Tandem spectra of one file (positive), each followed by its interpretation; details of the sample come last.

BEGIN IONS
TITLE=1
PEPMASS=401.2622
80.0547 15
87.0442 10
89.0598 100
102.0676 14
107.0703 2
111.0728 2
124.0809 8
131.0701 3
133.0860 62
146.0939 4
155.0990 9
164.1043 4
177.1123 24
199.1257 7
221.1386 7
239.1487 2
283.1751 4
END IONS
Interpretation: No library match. No formula scored well. Low-mass fragments fit 133.0860 C6H13O3+, 89.0598 C4H9O2+, 87.0442 C4H7O2+. tR 5.6 min.

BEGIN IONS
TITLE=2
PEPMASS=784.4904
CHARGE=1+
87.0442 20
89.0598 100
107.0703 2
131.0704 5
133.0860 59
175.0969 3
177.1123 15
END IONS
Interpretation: Likely HO-PEG17-OH, OCCOCCOCCOCCOCCOCCOCCOCCOCCOCCOCCOCCOCCOCCOCCOCCOCCO (C34H70O18, [M+NH4]+). Class: Organooxygen compounds. tR 5.6 min.
Peaks:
177.1123 C8H17O4+ (*CCOCCOCCOCCO)
133.0860 C6H13O3+ (*CCOCCOCCO)
131.0704 C6H11O3+
89.0598 C4H9O2+ (*CCOCCO)
87.0442 C4H7O2+
Structure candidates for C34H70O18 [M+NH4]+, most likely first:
HO-PEG17-OH, OCCOCCOCCOCCOCCOCCOCCOCCOCCOCCOCCOCCOCCOCCOCCOCCOCCO, p=0.87
something else, p=0.13

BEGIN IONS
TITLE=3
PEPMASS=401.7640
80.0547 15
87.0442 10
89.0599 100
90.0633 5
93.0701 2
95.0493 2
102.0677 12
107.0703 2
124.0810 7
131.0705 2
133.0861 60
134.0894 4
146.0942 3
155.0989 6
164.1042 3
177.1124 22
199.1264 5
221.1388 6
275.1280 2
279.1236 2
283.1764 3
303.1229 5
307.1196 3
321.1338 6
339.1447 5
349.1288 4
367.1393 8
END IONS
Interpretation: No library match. No formula scored well. Low-mass fragments fit 133.0861 C6H13O3+, 89.0599 C4H9O2+, 87.0442 C4H7O2+. tR 5.7 min.

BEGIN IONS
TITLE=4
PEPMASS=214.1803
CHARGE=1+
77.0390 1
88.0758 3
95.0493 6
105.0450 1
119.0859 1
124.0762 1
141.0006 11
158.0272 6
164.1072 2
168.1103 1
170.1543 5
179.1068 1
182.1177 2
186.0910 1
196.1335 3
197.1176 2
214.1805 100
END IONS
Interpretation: Ion formula C12H24NO2+; adduct and structure open. Another ion of the same compound would help confirm this. tR 5.7 min.

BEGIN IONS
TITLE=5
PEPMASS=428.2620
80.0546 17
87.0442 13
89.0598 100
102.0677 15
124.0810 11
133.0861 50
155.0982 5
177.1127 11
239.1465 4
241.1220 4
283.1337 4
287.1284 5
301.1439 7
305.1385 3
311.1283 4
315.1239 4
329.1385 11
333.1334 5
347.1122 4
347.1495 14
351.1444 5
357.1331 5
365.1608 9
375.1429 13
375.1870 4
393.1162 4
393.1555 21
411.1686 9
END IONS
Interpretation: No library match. No formula scored well. Low-mass fragments fit 133.0861 C6H13O3+, 89.0598 C4H9O2+, 87.0442 C4H7O2+. tR 5.8 min.

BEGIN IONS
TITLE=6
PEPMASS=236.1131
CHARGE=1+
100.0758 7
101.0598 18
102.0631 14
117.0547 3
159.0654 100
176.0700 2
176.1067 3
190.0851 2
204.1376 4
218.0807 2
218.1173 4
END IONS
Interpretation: [M+NH4]+ of C9H14O6; a weak lead is triacetin, CC(=O)OCC(COC(C)=O)OC(C)=O or something close to it. tR 5.8 min.
Peaks:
159.0654 C7H11O4+
101.0598 C5H9O2+
Structure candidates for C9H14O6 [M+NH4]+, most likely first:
triacetin, CC(=O)OCC(COC(C)=O)OC(C)=O, p=0.36
1,1-diacetyloxypropan-2-yl acetate, CC(=O)OC(C)C(OC(C)=O)OC(C)=O, p=0.06
something else, p=0.58

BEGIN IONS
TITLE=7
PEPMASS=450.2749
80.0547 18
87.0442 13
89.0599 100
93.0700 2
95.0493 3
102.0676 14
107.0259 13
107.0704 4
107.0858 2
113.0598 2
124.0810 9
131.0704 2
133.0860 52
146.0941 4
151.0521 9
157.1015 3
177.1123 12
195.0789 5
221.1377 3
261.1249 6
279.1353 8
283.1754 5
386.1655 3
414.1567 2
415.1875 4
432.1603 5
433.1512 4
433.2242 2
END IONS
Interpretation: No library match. No formula scored well. Low-mass fragments fit 133.0860 C6H13O3+, 89.0599 C4H9O2+, 87.0442 C4H7O2+. tR 5.9 min.

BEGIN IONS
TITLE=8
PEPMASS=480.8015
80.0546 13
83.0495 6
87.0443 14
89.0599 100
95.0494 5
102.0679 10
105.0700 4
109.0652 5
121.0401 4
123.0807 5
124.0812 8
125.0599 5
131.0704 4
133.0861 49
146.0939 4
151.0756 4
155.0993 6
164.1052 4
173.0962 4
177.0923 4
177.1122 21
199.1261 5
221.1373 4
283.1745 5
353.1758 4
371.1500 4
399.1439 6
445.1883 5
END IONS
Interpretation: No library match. No formula scored well. Low-mass fragments fit 133.0861 C6H13O3+, 125.0599 C7H9O2+, 89.0599 C4H9O2+, 87.0443 C4H7O2+, 83.0495 C5H7O+. tR 6.0 min.

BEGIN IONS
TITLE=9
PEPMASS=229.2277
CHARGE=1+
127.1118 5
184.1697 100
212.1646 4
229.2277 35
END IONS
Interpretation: Likely N-[3-(dimethylamino)propyl]octanamide, CCCCCCCC(=O)NCCCN(C)C (C13H28N2O, [M+H]+). Class: Fatty Acyls. tR 6.2 min.
Peaks:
229.2277 precursor
184.1697 C11H22NO+
127.1118 C8H15O+ (*C(=O)CCCCCCC)
Structure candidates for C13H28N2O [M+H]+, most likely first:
N-[3-(dimethylamino)propyl]octanamide, CCCCCCCC(=O)NCCCN(C)C, p=0.78
something else, p=0.22

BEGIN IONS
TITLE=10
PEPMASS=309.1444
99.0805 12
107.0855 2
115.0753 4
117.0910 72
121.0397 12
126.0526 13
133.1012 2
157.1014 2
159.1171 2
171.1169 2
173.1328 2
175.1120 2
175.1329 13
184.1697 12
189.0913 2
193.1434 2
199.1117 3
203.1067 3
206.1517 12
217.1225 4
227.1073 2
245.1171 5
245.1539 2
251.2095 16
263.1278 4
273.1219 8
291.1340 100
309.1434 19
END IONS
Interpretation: Likely formula C15H20N2O5 ([M+H]+, ion C15H21N2O5+). This scan alone may not settle the call. tR 6.2 min.
Peaks:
309.1434 precursor
291.1340 C15H19N2O4+
217.1225 C14H17O2+
121.0397 C6H5N2O+
117.0910 C6H13O2+
99.0805 C6H11O+

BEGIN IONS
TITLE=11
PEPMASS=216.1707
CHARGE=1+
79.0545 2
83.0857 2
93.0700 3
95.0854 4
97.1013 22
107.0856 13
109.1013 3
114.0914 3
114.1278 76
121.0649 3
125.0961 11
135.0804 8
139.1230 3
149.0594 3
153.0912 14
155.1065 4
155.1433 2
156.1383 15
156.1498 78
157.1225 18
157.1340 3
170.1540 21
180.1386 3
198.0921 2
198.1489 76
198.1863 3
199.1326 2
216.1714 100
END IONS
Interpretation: Likely formula C10H21N3O2 ([M+H]+, ion C10H22N3O2+). tR 6.2 min.
Peaks:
216.1714 precursor
157.1340 C8H17N2O+
157.1225 C9H17O2+
156.1498 C8H18N3+
156.1383 C9H18NO+
155.1065 C9H15O2+
125.0961 C8H13O+
114.1278 C7H16N+
107.0856 C8H11+
97.1013 C7H13+
95.0854 C7H11+

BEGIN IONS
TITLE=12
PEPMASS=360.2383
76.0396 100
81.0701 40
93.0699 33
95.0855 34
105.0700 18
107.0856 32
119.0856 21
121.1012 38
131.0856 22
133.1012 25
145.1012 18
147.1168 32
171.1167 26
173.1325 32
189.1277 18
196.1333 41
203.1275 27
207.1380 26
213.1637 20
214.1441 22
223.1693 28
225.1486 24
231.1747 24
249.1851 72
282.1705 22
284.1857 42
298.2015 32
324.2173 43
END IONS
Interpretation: Likely formula C18H33NO6 ([M+H]+, ion C18H34NO6+). This scan alone may not settle the call. tR 6.3 min.
Peaks:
324.2173 C18H30NO4+
298.2015 C16H28NO4+
284.1857 C15H26NO4+
282.1705 C15H24NO4+
249.1851 C16H25O2+
231.1747 C16H23O+
225.1486 C13H21O3+
223.1693 C14H23O2+
214.1441 C11H20NO3+
213.1637 C16H21+
203.1275 C10H19O4+
196.1333 C11H18NO2+
189.1277 C13H17O+
173.1325 C13H17+
171.1167 C13H15+
147.1168 C11H15+
145.1012 C11H13+
133.1012 C10H13+
131.0856 C10H11+
121.1012 C9H13+
119.0856 C9H11+
107.0856 C8H11+
105.0700 C8H9+
95.0855 C7H11+
93.0699 C7H9+
81.0701 C6H9+
76.0396 C2H6NO2+

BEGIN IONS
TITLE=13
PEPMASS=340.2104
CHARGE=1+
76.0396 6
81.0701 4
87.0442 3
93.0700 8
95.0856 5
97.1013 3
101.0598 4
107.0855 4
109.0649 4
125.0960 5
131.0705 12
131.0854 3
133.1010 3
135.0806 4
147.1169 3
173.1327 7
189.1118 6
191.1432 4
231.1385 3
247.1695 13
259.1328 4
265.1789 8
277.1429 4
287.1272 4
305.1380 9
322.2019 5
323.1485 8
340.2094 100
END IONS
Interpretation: Likely formula C16H31NO5 ([M+Na]+, ion C16H31NNaO5+). Another ion of the same compound would help confirm this. tR 6.3 min.
Peaks:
340.2094 precursor
247.1695 C16H23O2+
231.1385 C15H19O2+
191.1432 C13H19O+
189.1118 C9H17O4+
173.1327 C13H17+
147.1169 C11H15+
135.0806 C9H11O+
133.1010 C10H13+
131.0854 C10H11+
131.0705 C6H11O3+
125.0960 C8H13O+
109.0649 C7H9O+
107.0855 C8H11+
101.0598 C5H9O2+
97.1013 C7H13+
95.0856 C7H11+
93.0700 C7H9+
87.0442 C4H7O2+
81.0701 C6H9+
76.0396 C2H6NO2+

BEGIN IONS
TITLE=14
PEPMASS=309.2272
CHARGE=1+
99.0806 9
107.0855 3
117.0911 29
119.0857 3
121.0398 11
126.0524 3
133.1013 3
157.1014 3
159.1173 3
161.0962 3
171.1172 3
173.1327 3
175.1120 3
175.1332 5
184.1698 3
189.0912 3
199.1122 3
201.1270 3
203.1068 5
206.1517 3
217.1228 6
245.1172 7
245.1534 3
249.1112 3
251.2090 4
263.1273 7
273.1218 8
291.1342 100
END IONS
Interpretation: Ion formula C15H33O6+; adduct and structure open. This scan alone may not settle the call. Some main peaks are unassigned, so the spectrum may be mixed. tR 6.3 min.

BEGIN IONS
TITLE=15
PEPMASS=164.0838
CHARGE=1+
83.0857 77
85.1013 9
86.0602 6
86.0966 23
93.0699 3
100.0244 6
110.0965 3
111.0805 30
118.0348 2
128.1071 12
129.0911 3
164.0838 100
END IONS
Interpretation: Ion formula probably C7H15ClNO+. tR 6.4 min.
Peaks:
164.0838 precursor
128.1071 C7H14NO+
110.0965 C7H12N+
86.0966 C5H12N+
86.0602 C4H8NO+
85.1013 C6H13+
83.0857 C6H11+
Structure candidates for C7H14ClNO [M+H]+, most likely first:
7-chloroheptanamide, NC(=O)CCCCCCCl, p=0.12
something else, p=0.88

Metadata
Source given for the study: environmental samples
MS platform: Q Exactive
Study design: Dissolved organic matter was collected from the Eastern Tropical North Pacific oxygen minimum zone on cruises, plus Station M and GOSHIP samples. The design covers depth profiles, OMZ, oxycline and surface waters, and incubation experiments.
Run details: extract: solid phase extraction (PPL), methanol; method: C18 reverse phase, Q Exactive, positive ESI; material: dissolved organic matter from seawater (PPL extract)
Project: Lab ETNP 2017 and 2018
Accession: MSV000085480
